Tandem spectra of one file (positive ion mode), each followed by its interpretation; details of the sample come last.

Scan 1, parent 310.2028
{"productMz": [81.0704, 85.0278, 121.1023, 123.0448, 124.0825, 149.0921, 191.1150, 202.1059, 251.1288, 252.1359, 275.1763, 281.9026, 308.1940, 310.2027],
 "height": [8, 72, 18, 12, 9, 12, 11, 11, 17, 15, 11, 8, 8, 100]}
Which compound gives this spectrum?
Tentative composition C17H28NO4+. Class: Fatty Acyls. Retention time: 269 s.
Peak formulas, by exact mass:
- 81.0704 C6H9+
- 85.0278 C4H5O2+
- 121.1023 C9H13+ loss of C8H15NO4
- 123.0448 C7H7O2+ loss of C10H21NO2
- 251.1288 C14H19O4+ loss of C3H9N
- 252.1359 C14H20O4+•
- 310.2027 C17H28NO4+ (precursor)

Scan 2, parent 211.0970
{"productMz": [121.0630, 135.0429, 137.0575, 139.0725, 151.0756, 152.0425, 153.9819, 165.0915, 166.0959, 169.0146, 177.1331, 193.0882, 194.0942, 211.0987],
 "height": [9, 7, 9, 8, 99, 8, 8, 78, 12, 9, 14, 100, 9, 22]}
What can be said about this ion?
C11H15O4+; most likely C11H14O4 as [M+H]+. No structure assigned. A better scan would help confirm this. Retention time: 264 s.
Peak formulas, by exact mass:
- 151.0756 C9H11O2+ loss of C2H4O2
- 165.0915 C10H13O2+ loss of CH2O2
- 211.0987 C11H15O4+ (precursor)
Possible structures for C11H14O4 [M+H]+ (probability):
- Methylxanthoxylin, COc1cc(OC)c(C(C)=O)c(O)c1C, p=0.06
- COc1ccc(OC)c(CCC(=O)O)c1, p=0.04
- other, p=0.90

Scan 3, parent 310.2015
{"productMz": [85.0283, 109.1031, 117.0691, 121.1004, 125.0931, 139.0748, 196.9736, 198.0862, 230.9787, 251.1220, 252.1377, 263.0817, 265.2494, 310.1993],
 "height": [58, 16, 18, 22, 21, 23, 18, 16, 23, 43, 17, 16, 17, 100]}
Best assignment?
Small ions: 85.0283 C4H5O2+. Retention time: 254 s.

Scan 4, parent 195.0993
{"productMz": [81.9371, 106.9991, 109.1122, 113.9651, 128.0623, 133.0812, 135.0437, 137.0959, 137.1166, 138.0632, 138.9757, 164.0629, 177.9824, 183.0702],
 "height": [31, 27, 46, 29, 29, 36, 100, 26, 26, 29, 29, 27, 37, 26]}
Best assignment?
Unassigned. Retention time: 273 s.

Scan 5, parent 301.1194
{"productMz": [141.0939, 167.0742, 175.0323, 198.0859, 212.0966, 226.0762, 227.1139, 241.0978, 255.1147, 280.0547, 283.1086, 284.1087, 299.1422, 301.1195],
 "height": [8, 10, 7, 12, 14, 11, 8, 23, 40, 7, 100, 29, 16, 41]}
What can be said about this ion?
C16H17N2O4+; most likely C16H16N2O4 as [M+H]+. No structure assigned. Retention time: 250 s.
Peak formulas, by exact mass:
- 212.0966 C13H12N2O+•
- 241.0978 C14H13N2O2+ loss of C2H4O2
- 255.1147 C15H15N2O2+ loss of CH2O2
- 283.1086 C16H15N2O3+ loss of H2O
- 301.1195 C16H17N2O4+ (precursor)

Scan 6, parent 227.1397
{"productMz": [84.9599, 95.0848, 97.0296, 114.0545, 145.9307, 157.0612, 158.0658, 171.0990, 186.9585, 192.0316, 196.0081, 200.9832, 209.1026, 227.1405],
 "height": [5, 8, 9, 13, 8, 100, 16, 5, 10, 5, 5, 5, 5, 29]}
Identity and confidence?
C11H19N2O3+; most likely C11H18N2O3 as [M+H]+. No structure assigned. Retention time: 274 s.
Peak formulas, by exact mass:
- 97.0296 C5H5O2+ loss of C6H14N2O
- 114.0545 C5H8NO2+ loss of C6H11NO
- 157.0612 C6H9N2O3+ loss of C5H10
- 227.1405 C11H19N2O3+ (precursor)
Possible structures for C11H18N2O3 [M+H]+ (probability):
- Amobarbital, CCC1(CCC(C)C)C(=O)N=C(O)NC1=O, p=0.10
- 5-ethyl-6-hydroxy-1-pentylpyrimidine-2,4-dione, CCCCCn1c(O)c(CC)c(=O)[nH]c1=O, p=0.05
- other, p=0.85

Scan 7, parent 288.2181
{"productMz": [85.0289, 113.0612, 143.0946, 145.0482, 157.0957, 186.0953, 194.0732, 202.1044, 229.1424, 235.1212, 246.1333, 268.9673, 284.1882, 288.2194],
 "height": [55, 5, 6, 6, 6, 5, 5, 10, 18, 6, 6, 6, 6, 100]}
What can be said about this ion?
Tentative composition C15H30NO4+. Retention time: 268 s.

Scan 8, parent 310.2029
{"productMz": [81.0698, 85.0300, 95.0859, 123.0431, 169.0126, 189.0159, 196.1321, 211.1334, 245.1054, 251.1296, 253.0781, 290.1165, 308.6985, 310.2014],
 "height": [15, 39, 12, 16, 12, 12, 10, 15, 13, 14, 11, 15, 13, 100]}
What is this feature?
Tentative composition C17H28NO4+. Retention time: 260 s.

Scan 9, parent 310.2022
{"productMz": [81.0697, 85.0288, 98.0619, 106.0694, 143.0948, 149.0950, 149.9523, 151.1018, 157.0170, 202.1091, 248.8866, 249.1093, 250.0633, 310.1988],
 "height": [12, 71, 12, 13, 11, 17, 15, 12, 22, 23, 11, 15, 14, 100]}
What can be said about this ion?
Tentative formulas, best first: C17H28NO4+ (score 0.18, explains 37%). Small ions: 85.0288 C4H5O2+, 81.0697 C6H9+. Retention time: 253 s.

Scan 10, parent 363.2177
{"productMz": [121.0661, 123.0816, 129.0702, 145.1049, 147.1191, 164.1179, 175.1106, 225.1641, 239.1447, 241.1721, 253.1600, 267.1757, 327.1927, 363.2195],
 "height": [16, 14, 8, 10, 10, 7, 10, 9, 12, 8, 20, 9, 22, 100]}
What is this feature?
C21H31O5+; most likely C21H30O5 as [M+H]+. No structure assigned. Retention time: 267 s.

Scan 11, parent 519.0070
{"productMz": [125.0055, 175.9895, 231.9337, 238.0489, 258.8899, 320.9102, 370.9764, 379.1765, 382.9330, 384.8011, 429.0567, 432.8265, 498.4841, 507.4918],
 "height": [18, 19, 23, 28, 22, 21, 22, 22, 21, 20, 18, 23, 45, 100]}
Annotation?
Unknown. Retention time: 271 s.

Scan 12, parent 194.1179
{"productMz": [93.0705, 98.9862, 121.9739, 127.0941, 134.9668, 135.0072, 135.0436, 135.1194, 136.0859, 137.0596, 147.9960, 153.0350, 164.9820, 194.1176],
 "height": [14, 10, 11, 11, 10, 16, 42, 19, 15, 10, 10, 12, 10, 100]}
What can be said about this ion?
Tentative composition C11H16NO2+. Retention time: 263 s.

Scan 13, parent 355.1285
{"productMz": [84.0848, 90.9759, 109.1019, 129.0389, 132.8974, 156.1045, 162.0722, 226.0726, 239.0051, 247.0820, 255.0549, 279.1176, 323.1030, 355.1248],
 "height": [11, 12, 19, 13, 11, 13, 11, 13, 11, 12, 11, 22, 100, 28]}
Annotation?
Tentative composition C17H20N2NaO5+. A better scan would help confirm this. Retention time: 249 s.
Peak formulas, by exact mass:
- 109.1019 C8H13+
- 226.0726 C10H12NO5+ loss of C7H8NNa
- 247.0820 C11H14NNaO4+•
- 323.1030 C16H16N2NaO4+ loss of CH4O
- 355.1248 C17H20N2NaO5+ (precursor)

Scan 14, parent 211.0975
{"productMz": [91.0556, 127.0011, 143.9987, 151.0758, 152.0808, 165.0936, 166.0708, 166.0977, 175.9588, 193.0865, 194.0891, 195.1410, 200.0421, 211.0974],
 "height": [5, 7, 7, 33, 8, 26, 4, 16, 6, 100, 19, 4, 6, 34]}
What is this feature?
C11H15O4+; most likely C11H14O4 as [M+H]+. No structure assigned. A better scan would help confirm this. Retention time: 266 s.
Peak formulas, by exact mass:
- 91.0556 C7H7+ loss of C4H8O4
- 151.0758 C9H11O2+ loss of C2H4O2
- 193.0865 C11H13O3+ loss of H2O
- 211.0974 C11H15O4+ (precursor)
Possible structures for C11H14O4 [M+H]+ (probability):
- Methylxanthoxylin, COc1cc(OC)c(C(C)=O)c(O)c1C, p=0.06
- COc1ccc(OC)c(CCC(=O)O)c1, p=0.04
- other, p=0.90

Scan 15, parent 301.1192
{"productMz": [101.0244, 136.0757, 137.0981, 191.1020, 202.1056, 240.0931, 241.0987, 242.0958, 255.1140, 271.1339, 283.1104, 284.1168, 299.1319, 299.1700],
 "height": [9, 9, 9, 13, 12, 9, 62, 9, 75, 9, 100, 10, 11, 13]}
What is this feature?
C16H17N2O4+; most likely C16H16N2O4 as [M+H]+. No structure assigned. Retention time: 248 s.
Peak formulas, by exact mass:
- 101.0244 C4H5O3+
- 136.0757 C8H10NO+ loss of C8H7NO3
- 241.0987 C14H13N2O2+ loss of C2H4O2
- 255.1140 C15H15N2O2+ loss of CH2O2
- 283.1104 C16H15N2O3+ loss of H2O

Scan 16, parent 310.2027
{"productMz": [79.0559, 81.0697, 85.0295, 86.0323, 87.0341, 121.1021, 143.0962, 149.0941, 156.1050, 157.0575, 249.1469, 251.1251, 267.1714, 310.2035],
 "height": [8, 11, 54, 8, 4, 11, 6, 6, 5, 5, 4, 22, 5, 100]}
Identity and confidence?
Tentative composition C17H28NO4+. Class: Fatty Acyls. Retention time: 263 s.
Peak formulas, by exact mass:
- 81.0697 C6H9+
- 85.0295 C4H5O2+
- 121.1021 C9H13+ loss of C8H15NO4
- 310.2035 C17H28NO4+ (precursor)

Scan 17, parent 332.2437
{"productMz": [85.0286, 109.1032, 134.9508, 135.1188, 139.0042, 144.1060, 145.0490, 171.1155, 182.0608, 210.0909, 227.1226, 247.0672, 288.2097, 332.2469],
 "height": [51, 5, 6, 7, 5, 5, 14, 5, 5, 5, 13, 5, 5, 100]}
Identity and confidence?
Tentative composition C17H34NO5+. Retention time: 267 s.

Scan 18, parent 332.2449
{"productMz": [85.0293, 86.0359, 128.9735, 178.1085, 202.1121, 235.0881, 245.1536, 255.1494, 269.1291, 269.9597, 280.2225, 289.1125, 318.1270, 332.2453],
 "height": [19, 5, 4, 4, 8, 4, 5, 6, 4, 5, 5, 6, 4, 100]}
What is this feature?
Ion formula C17H34NO5+; adduct and structure open. A better scan would help confirm this. Retention time: 269 s.

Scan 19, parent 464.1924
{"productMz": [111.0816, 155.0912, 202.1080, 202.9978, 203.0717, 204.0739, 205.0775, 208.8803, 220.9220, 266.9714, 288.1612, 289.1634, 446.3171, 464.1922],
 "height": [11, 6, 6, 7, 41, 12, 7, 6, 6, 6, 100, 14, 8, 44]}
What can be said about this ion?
Tentative composition C23H30NO9+. Retention time: 259 s.
Peak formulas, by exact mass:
- 111.0816 C7H11O+
- 202.1080 C9H16NO4+
- 203.0717 C12H11O3+
- 288.1612 C17H22NO3+ loss of C6H8O6
- 464.1922 C23H30NO9+ (precursor)
Possible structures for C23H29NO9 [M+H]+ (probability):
- CN1CCC23c4c5ccc(O)c4OC2C(OC2OC(C(=O)O)C(O)C(O)C2O)CCC3C1C5, p=0.15
- other, p=0.85

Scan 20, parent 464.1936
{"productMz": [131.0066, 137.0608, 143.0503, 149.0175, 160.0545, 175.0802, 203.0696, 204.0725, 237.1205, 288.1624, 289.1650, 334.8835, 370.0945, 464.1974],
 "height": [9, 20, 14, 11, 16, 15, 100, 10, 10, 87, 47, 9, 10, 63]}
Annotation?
Neutral losses: C6H8O6 to 288.1624. Retention time: 259 s.

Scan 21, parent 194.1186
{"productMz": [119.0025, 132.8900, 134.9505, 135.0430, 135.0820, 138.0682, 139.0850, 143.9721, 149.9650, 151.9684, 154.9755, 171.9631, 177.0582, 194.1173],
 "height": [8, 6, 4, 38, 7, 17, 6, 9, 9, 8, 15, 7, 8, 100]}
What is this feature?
Tentative composition C11H16NO2+. A better scan would help confirm this. Retention time: 269 s.

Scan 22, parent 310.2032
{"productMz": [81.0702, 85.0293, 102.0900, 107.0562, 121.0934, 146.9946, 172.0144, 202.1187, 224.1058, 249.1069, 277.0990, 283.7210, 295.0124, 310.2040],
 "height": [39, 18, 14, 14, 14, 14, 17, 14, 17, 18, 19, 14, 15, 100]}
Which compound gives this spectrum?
Ion formula C17H28NO4+; adduct and structure open. A better scan would help confirm this. Retention time: 261 s.

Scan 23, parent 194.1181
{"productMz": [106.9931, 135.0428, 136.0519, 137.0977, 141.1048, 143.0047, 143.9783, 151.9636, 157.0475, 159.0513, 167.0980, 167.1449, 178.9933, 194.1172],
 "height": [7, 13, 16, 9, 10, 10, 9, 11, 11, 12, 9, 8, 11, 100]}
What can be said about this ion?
Tentative composition C11H16NO2+. Retention time: 272 s.

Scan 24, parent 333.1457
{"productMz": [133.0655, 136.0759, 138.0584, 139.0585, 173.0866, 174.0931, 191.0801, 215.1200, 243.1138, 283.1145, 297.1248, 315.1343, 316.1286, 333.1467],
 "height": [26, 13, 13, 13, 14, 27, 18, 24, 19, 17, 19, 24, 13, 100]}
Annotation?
Ion formula C17H21N2O5+; adduct and structure open. A better scan would help confirm this. Retention time: 252 s.

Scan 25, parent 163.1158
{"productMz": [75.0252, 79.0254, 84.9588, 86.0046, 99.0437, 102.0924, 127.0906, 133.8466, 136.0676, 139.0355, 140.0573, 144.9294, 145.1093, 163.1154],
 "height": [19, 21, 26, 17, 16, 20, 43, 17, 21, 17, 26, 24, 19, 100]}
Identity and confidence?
Tentative composition C8H19OS+. A better scan would help confirm this. Much of the strong signal is not assigned to this ion. Retention time: 274 s.

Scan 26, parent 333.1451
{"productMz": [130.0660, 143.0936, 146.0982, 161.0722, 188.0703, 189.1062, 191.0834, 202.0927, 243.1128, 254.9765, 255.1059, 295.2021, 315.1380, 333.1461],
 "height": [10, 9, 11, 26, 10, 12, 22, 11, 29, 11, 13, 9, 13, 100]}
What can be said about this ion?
Tentative composition C17H21N2O5+. A better scan would help confirm this. Retention time: 253 s.

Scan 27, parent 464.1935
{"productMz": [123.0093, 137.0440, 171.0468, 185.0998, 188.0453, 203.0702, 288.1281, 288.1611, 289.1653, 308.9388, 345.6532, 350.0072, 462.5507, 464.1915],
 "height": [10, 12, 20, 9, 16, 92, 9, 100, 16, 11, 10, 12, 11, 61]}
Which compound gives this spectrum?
Tentative composition C23H30NO9+. Retention time: 261 s.
Peak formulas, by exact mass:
- 203.0702 C12H11O3+
- 288.1611 C17H22NO3+ loss of C6H8O6
- 464.1915 C23H30NO9+ (precursor)

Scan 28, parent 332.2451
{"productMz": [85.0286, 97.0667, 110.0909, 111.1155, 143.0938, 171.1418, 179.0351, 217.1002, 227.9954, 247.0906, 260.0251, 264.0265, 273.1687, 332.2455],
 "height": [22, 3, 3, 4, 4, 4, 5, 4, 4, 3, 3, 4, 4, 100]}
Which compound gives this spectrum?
Ion formula C17H34NO5+; adduct and structure open. A better scan would help confirm this. Retention time: 272 s.

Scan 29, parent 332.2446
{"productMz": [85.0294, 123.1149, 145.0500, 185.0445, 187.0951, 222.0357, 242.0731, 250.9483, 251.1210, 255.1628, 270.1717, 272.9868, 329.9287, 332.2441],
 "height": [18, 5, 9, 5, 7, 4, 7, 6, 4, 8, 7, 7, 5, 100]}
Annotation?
Ion formula C17H34NO5+; adduct and structure open. A better scan would help confirm this. Retention time: 271 s.

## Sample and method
Species: Homo sapiens
Mass spectrometer: maXis 4G
Preparation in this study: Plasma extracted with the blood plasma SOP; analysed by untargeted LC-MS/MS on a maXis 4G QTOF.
Clinical group: healthy
Material: blood plasma
Study: Nobel twin study blood plasma
